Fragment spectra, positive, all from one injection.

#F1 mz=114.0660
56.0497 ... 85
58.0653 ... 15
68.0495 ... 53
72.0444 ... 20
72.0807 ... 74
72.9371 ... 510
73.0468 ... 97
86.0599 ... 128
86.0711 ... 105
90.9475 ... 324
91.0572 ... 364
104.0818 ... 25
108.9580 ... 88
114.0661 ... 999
The ion is C4H8N3O+. A better scan would help confirm this. Observed at 2.9 min.

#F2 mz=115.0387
54.0341 ... 51
55.0180 ... 44 C3H3O+
55.9346 ... 46
56.9650 ... 102
59.0493 ... 82 C3H7O+
68.9971 ... 999 C3HO2+
69.0334 ... 77 C4H5O+
73.0396 ... 44
87.0075 ... 64 C3H3O3+
87.0438 ... 102 C4H7O2+
87.0554 ... 54
87.0915 ... 101
92.0566 ... 58
115.0389 ... 145 precursor
C5H7O3+; most likely C5H6O3 as [M+H]+. No structure assigned. Estimated probability 0.77. Observed at 2.9 min.

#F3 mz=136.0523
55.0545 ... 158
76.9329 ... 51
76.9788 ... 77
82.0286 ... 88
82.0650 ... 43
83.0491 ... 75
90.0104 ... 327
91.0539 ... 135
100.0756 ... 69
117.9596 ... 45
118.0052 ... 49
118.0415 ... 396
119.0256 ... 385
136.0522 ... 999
Mass differences fit NH3 to 119.0256, H2O to 118.0415, C2H6O to 90.0104, C3H9N to 76.9788. Low-mass fragments fit 100.0756 C5H10NO+, 91.0539 C7H7+, 83.0491 C5H7O+, 82.0286 C4H4NO+, 55.0545 C4H7+. Observed at 2.9 min.

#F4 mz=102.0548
56.0498 ... 208 C3H6N+
56.0577 ... 44
57.0336 ... 109 C3H5O+
60.0446 ... 380 C2H6NO+
61.0399 ... 67
72.0442 ... 74 C3H6NO+
74.0600 ... 67 C3H8NO+
84.0443 ... 158 C4H6NO+
84.0889 ... 43
85.0283 ... 581 C4H5O2+
85.0646 ... 81
87.0678 ... 999
97.0076 ... 68
102.0547 ... 234 precursor
The ion is C4H8NO2+. Estimated probability 1.00. Observed at 2.9 min.
Structure candidates, most likely first: .gamma.-Amino-.beta.-hydroxybutyric acid, NCC(O)CC(=O)O as [M+H-H2O]+ 0.23; 4-aminooxolan-2-one, NC1COC(=O)C1 as [M+H]+ 0.15; beta-Homoserine, NC(CO)CC(=O)O as [M+H-H2O]+ 0.06; something else 0.56

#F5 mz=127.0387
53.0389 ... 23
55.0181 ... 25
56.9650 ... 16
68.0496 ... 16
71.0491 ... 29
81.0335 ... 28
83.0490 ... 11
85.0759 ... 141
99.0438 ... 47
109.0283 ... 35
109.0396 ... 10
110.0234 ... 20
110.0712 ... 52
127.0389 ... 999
The ion is C6H7O3+. Observed at 2.9 min.

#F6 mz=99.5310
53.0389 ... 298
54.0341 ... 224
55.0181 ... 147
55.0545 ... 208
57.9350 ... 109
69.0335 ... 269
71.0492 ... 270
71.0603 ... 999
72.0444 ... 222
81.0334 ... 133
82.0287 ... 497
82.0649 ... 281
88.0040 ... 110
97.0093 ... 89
No annotation. Observed at 2.9 min.

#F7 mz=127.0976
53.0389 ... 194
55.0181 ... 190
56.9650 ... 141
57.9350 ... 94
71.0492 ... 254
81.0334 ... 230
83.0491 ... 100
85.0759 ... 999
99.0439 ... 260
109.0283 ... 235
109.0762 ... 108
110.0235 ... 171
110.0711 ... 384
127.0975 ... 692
C5H11N4+; most likely C5H10N4 as [M+H]+. No structure assigned. Observed at 2.9 min.

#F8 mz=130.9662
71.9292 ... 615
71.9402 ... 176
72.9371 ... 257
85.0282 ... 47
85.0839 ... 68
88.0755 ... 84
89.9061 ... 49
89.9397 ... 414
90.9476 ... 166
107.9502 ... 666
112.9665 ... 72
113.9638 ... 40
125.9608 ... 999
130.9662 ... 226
Likely inorganic or metal-containing ion. Estimated probability 0.80. Observed at 3.0 min.

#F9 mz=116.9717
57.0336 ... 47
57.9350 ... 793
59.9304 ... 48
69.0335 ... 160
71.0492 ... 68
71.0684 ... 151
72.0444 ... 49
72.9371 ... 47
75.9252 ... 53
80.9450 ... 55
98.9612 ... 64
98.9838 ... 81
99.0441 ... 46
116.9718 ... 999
Likely inorganic or metal-containing ion. Estimated probability 0.80. Observed at 3.0 min.

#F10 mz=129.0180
55.9346 ... 148
68.9971 ... 999 C3HO2+
73.0375 ... 32
87.0077 ... 99 C3H3O3+
88.9678 ... 34
95.0922 ... 30
106.0620 ... 29
129.0180 ... 93 precursor
Best ion formula, uncertain: C5H5O4+. Estimated probability 0.79. Observed at 3.0 min.

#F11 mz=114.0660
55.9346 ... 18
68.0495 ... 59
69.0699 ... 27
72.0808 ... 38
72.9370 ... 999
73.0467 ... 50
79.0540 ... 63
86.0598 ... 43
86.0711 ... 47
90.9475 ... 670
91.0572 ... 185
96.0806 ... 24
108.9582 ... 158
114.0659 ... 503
The ion is C4H8N3O+. A better scan would help confirm this. Some main peaks are unassigned, so the spectrum may be mixed. Observed at 3.0 min.

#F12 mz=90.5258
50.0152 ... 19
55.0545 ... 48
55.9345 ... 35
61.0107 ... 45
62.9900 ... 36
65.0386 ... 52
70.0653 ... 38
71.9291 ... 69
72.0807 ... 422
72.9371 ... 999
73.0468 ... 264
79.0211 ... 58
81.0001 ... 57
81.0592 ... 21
Not annotated. Observed at 3.0 min.

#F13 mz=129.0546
55.9347 ... 701
59.9304 ... 21
68.9971 ... 999 C3HO2+
70.0028 ... 17
70.9579 ... 62
83.0602 ... 28
84.0443 ... 23
87.0075 ... 82 C3H3O3+
88.9684 ... 129
111.0076 ... 37
129.0548 ... 29 precursor
Best ion formula, uncertain: C6H9O3+. Estimated probability 0.81. Observed at 3.0 min.

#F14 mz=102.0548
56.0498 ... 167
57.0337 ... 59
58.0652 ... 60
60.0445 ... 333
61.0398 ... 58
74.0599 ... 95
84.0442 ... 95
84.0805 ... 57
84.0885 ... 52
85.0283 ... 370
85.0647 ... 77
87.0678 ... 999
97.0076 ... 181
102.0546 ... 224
C4H8NO2+; most likely C4H7NO2 as [M+H]+. No structure assigned. Observed at 3.0 min.

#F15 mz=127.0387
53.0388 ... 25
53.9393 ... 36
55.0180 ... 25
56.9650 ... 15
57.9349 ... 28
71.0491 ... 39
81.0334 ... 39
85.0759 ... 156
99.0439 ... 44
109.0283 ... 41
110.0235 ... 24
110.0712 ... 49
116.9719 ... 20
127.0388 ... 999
The ion is C6H7O3+. Observed at 3.0 min.

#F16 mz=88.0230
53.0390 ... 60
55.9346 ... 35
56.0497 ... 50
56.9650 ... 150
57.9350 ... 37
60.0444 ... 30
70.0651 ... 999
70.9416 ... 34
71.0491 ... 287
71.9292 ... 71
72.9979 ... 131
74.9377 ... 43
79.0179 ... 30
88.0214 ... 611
Low-mass fragments fit 56.0497 C3H6N+. Observed at 3.0 min.

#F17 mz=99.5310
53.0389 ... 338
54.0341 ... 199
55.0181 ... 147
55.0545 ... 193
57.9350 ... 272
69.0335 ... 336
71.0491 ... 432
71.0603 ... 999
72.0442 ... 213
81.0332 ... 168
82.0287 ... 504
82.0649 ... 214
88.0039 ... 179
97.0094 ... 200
Not annotated. Observed at 3.0 min.

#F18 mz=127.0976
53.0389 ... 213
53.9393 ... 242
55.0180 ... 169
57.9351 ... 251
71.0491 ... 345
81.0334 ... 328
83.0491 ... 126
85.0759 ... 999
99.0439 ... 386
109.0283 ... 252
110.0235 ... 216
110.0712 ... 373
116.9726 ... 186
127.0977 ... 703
C5H11N4+; most likely C5H10N4 as [M+H]+. No structure assigned. Observed at 3.0 min.

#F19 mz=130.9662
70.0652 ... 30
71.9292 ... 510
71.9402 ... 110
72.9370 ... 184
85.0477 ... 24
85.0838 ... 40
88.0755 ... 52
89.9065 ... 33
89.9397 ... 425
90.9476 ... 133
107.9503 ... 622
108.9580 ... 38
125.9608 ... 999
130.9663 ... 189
Likely inorganic or metal-containing ion. Estimated probability 0.80. Observed at 3.1 min.

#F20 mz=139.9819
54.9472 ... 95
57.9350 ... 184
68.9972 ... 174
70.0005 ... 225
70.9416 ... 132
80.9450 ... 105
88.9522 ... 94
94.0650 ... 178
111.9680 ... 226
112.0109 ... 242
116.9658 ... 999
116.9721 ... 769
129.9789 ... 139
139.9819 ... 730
Likely inorganic or metal-containing ion. Estimated probability 0.80. Observed at 3.1 min.

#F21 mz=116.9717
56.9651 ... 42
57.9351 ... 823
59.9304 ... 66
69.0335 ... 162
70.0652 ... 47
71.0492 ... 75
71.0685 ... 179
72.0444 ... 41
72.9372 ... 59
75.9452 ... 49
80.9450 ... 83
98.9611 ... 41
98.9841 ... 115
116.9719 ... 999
Likely inorganic or metal-containing ion. Estimated probability 0.80. Observed at 3.1 min.

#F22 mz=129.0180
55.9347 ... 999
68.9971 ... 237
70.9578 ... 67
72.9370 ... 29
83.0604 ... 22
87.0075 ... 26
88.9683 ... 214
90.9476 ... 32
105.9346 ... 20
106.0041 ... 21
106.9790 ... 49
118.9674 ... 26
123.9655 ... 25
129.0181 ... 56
Likely inorganic or metal-containing ion. Estimated probability 0.80. Observed at 3.1 min.

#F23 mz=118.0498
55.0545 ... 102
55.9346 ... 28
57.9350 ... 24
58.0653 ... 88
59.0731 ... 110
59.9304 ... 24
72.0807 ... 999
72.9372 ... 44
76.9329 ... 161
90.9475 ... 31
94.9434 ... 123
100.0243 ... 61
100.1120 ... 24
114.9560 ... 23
Best ion formula, uncertain: C4H8NO3+. Observed at 3.1 min.

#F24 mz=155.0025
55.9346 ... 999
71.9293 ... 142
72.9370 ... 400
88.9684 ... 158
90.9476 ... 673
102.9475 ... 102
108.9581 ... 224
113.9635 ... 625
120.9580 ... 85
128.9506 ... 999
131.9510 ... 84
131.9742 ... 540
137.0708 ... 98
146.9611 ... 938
Likely inorganic or metal-containing ion. Estimated probability 0.80. Observed at 3.1 min.

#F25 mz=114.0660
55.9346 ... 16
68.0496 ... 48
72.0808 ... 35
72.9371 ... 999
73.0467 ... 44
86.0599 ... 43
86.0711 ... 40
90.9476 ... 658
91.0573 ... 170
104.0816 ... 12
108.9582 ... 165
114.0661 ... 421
The ion is C4H8N3O+. A better scan would help confirm this. Some main peaks are unassigned, so the spectrum may be mixed. Observed at 3.1 min.

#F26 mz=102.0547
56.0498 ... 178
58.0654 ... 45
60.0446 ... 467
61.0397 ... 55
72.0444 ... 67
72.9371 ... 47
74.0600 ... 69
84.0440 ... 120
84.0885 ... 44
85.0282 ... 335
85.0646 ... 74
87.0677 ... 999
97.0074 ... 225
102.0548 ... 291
C4H8NO2+; most likely C4H7NO2 as [M+H]+. No structure assigned. Observed at 3.1 min.

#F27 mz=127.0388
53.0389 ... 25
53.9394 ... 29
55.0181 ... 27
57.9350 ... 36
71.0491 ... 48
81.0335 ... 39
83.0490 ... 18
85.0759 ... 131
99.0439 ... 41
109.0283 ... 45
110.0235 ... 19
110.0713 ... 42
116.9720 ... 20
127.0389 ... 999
The ion is C6H7O3+. Observed at 3.1 min.

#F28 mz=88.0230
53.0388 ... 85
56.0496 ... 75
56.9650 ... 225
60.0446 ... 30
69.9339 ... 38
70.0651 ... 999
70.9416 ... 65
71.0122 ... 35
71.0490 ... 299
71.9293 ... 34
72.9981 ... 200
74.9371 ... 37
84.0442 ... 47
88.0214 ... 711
Low-mass fragments fit 56.0496 C3H6N+. Observed at 3.1 min.

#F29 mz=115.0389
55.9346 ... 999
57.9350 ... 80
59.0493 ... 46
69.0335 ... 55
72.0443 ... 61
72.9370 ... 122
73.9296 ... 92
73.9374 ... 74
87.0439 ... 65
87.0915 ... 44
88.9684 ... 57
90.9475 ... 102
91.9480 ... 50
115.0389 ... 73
The ion is C5H7O3+. A better scan would help confirm this. Some main peaks are unassigned, so the spectrum may be mixed. Observed at 3.2 min.

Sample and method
Organism or sample type: Homo sapiens
Sample metadata: material: plasma; method: LC-MS/MS positive, data-dependent MS2 setting IE2
Dataset: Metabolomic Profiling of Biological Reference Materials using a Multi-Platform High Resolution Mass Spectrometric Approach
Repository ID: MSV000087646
